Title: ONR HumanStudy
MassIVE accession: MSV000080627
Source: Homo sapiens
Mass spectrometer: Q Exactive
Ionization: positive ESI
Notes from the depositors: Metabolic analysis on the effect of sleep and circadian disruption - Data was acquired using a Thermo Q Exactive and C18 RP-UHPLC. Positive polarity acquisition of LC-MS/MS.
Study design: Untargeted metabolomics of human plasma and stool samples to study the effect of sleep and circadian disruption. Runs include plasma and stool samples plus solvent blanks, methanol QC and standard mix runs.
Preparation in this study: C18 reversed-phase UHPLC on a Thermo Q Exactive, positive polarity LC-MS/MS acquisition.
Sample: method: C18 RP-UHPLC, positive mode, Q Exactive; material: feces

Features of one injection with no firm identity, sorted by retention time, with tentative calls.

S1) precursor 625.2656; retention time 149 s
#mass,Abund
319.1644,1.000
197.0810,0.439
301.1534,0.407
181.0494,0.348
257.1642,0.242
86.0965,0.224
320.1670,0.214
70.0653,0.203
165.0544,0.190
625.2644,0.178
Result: By mass alone: 86.0965 C5H12N+, 70.0653 C4H8N+.

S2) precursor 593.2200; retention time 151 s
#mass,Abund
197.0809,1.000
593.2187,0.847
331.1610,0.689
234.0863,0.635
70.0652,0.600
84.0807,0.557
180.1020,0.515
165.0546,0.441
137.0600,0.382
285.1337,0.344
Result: By mass alone: 84.0807 C5H10N+, 70.0652 C4H8N+.

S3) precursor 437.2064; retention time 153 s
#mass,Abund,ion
437.2074,1.000,precursor
141.0659,0.770,C6H9N2O2+
123.0552,0.542,C6H7N2O+
107.0490,0.462,C7H7O+
133.0647,0.223,C9H9O+
208.0730,0.185,C11H12O4+•
181.0495,0.175,C9H9O4+
84.0808,0.148,C5H10N+
180.1017,0.119,C10H14NO2+
70.0659,0.112,C4H8N+
Result: Best ion formula, uncertain: C25H29N2O5+.

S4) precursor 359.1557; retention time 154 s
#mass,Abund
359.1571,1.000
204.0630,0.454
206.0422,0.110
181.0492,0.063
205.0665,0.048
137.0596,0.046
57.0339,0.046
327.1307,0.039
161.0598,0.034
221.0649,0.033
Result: By mass alone: 57.0339 C3H5O+.

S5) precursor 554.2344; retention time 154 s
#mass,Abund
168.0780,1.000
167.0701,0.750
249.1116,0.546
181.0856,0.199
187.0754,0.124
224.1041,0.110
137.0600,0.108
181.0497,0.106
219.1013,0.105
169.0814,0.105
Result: Unknown.

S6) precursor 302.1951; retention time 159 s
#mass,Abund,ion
180.1018,1.000,
209.1172,0.759,C12H17O3+
267.1583,0.711,C15H23O4+
249.1480,0.354,C15H21O3+
124.0757,0.239,
167.1066,0.165,C10H15O2+
268.1617,0.155,
137.0598,0.155,C8H9O2+
210.1203,0.120,
231.1377,0.111,C15H19O2+
Result: The ion is C15H28NO5+.

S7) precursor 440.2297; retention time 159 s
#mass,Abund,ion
167.0701,1.000,C9H11O3+
193.0861,0.226,C11H13O3+
163.0750,0.205,C10H11O2+
180.1019,0.149,C10H14NO2+
145.0858,0.143,C7H13O3+
317.1485,0.142,C14H23NO7+•
249.0750,0.133,C13H13O5+
124.0757,0.099,
168.0738,0.095,
355.1531,0.088,C21H23O5+
Result: Best ion formula, uncertain: C22H34NO8+. A better scan would help confirm this.
Ranked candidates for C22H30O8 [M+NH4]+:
- 5,5'-Dimethoxysecoisolariciresinol, COc1cc(CC(CO)C(CO)Cc2cc(OC)c(O)c(OC)c2)cc(OC)c1O (33%)
- other (67%)

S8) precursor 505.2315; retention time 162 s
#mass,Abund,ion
107.0491,1.000,C7H7O+
208.0966,0.579,C11H14NO3+
137.0598,0.382,C8H9O2+
181.0495,0.265,
180.1018,0.218,C10H14NO2+
133.0648,0.162,C9H9O+
85.0284,0.154,C4H5O2+
371.0943,0.153,
187.1117,0.142,C13H15O+
281.1010,0.131,
Result: Best ion formula, uncertain: C21H37N4O8S+. This spectrum alone may not be enough to confirm it.

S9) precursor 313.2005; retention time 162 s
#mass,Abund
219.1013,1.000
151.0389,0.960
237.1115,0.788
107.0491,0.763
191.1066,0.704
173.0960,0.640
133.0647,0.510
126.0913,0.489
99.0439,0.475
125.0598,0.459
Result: Unknown.

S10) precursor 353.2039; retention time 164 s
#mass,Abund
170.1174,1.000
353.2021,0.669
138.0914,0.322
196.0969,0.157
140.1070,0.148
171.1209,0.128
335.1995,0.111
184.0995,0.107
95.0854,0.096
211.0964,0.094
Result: By mass alone: 95.0854 C7H11+.

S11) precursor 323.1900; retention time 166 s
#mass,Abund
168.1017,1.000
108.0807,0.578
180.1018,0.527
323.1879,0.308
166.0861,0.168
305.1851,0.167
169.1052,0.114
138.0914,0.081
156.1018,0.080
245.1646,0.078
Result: By mass alone: 108.0807 C7H10N+.

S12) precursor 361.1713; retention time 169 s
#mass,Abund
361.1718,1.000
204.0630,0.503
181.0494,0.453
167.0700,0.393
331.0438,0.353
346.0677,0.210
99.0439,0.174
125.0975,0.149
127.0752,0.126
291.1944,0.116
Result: No annotation.

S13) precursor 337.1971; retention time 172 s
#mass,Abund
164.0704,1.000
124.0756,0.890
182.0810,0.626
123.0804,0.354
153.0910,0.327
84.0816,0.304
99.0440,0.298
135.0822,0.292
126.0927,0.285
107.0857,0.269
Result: By mass alone: 107.0857 C8H11+, 84.0816 C5H10N+.

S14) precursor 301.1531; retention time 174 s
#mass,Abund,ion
180.1018,1.000,C10H14NO2+
148.0757,0.324,C9H10NO+
124.0757,0.253,C7H10NO+
257.1279,0.186,C15H17N2O2+
101.0596,0.160,C5H9O2+
241.0974,0.087,C14H13N2O2+
137.0599,0.075,C8H9O2+
273.1589,0.065,C16H21N2O2+
223.1325,0.052,C13H19O3+
283.1074,0.051,
Result: Ion C17H21N2O3+, likely [M+H]+ of C17H20N2O3; structure open.

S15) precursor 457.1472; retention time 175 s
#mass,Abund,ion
232.0703,1.000,C11H13NaO4+•
457.1469,0.344,precursor
233.0741,0.169,
89.0597,0.102,C4H9O2+
180.1018,0.075,
217.0469,0.066,C10H10NaO4+
84.0808,0.061,
230.0545,0.050,
133.0874,0.049,
124.0770,0.049,
Result: Ion C22H26NaO9+, likely [M+Na]+ of C22H26O9; structure open. A better scan would help confirm this.
Ranked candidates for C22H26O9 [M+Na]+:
- COc1cc(C(=O)C(CO)Oc2c(OC)cc(C=CCO)cc2OC)cc(OC)c1O (in silico) (10%)
- COc1cc(C(O)C(CO)Oc2c(OC)cc(C=CCO)cc2OC)cc2c1OCO2 (in silico) (4%)
- other (86%)

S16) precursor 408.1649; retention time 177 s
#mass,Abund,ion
355.1170,1.000,C20H19O6+
313.1057,0.537,C18H17O5+
356.1204,0.261,
373.1278,0.171,C20H21O7+
314.1087,0.118,
281.0800,0.090,C17H13O4+
271.0956,0.068,C16H15O4+
374.1313,0.044,
357.1240,0.029,
283.0945,0.022,
Result: [M+NH4]+ of C20H22O8; best candidate, uncertain: COc1cc(CCC(=O)O)cc(-c2cc(CCC(=O)O)cc(OC)c2O)c1O. Class: Phenylpropanoic acids.
Ranked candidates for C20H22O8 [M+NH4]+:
- COc1cc(CCC(=O)O)cc(-c2cc(CCC(=O)O)cc(OC)c2O)c1O (64%)
- other (36%)

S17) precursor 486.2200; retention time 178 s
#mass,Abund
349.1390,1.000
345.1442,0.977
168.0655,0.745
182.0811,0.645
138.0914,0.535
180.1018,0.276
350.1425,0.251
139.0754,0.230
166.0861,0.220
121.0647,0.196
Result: Not annotated.

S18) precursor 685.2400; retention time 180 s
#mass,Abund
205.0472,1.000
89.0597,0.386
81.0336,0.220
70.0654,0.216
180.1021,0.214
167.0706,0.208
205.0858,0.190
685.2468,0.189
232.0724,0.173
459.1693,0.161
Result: By mass alone: 89.0597 C4H9O2+, 70.0654 C4H8N+.

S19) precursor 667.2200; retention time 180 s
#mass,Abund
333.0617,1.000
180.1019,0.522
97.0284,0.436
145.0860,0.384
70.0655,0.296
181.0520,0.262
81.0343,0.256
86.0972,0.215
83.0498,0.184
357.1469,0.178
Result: By mass alone: 86.0972 C5H12N+, 83.0498 C5H7O+, 81.0343 C5H5O+, 70.0655 C4H8N+.

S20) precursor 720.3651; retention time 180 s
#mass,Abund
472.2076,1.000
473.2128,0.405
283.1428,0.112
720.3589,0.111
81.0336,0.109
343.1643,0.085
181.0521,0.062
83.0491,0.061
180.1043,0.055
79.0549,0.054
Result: By mass alone: 79.0549 C6H7+.

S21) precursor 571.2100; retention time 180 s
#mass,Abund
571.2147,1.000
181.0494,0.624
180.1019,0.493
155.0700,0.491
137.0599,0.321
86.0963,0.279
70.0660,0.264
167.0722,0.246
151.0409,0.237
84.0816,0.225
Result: By mass alone: 86.0963 C5H12N+, 84.0816 C5H10N+, 70.0660 C4H8N+.

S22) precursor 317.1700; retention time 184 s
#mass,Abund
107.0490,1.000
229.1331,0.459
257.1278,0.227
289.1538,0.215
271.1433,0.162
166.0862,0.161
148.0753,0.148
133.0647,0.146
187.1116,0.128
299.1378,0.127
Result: Candidate ion formulas, none certain: C14H25N2O6+, score 0.69. The first would be C14H24N2O6 as [M+H]+. Under C14H25N2O6+: assigned ions: 187.1116 C13H15O+, 166.0862 C9H12NO2+, 148.0753 C9H10NO+, 133.0647 C9H9O+, 107.0490 C7H7O+.

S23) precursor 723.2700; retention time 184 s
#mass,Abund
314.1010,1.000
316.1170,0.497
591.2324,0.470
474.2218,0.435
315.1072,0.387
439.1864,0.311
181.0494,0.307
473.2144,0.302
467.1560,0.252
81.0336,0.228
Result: No confident match or formula.

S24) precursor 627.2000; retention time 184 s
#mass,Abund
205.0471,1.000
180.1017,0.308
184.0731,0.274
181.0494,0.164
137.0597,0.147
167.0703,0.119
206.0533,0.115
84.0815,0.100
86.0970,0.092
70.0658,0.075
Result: By mass alone: 86.0970 C5H12N+, 84.0815 C5H10N+, 70.0658 C4H8N+. Candidate ion formulas, none certain: C20H40N2O18P+, score 0.10.

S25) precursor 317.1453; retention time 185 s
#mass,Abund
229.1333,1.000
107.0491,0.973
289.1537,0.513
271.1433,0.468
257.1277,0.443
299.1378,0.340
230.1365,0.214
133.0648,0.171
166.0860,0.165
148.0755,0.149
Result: No confident match or formula.

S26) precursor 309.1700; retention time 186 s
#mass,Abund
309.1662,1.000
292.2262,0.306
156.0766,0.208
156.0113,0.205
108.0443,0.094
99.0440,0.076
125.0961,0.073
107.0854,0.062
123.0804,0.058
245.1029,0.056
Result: By mass alone: 107.0854 C8H11+.

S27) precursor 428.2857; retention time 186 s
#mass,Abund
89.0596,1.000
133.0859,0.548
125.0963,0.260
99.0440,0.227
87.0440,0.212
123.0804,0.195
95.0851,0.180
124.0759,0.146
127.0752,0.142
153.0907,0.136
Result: By mass alone: 95.0851 C7H11+, 89.0596 C4H9O2+, 87.0440 C4H7O2+. Candidate ion formulas, none certain: C19H42NO9+, score 0.23.

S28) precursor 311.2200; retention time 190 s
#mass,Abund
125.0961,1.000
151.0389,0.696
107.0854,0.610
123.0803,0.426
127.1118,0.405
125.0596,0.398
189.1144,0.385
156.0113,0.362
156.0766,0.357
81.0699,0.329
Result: By mass alone: 107.0854 C8H11+, 81.0699 C6H9+.

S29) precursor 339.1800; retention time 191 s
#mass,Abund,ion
339.1827,1.000,precursor
137.0597,0.476,C8H9O2+
99.0441,0.429,C5H7O2+
126.0913,0.413,
83.0856,0.367,C6H11+
95.0856,0.355,C7H11+
125.0963,0.355,
107.0853,0.342,C8H11+
93.0698,0.326,C7H9+
153.0930,0.319,
Result: Ion C18H27O6+, likely [M+H]+ of C18H26O6; structure open. A better scan would help confirm this.

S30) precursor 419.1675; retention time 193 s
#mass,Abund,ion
330.1087,1.000,C18H18O6+•
167.0701,0.676,C9H11O3+
315.0854,0.451,C17H15O6+
205.0857,0.348,C12H13O3+
331.1123,0.270,
217.0856,0.248,C13H13O3+
173.0595,0.229,C11H9O2+
181.0495,0.206,C9H9O4+
383.1549,0.156,
247.0966,0.146,C14H15O4+
Result: [M+H]+ of C22H26O8; best candidate, uncertain: syringaresinol, COc1cc(C2OCC3C(c4cc(OC)c(O)c(OC)c4)OCC23)cc(OC)c1O.
Ranked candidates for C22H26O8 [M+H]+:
- syringaresinol, COc1cc(C2OCC3C(c4cc(OC)c(O)c(OC)c4)OCC23)cc(OC)c1O (58%)
- COc1cc(O)cc(OC)c1C1OCC2C(c3c(OC)cc(O)cc3OC)OCC12 (3%)
- other (39%)
